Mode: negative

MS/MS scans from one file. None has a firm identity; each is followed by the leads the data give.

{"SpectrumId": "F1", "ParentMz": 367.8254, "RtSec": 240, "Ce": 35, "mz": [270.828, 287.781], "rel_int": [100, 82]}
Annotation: Reads as inorganic or metal-containing ion. (p = 0.65)

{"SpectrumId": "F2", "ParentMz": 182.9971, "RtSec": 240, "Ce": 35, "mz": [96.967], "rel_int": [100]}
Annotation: Tentative composition C4H7O6S-. A better scan would help confirm this. Some main peaks are unassigned, so the spectrum may be mixed.

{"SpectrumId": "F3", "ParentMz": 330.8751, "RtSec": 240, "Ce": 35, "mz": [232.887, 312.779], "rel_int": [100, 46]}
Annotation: Reads as inorganic or metal-containing ion. A better scan would help confirm this. (p = 0.78)
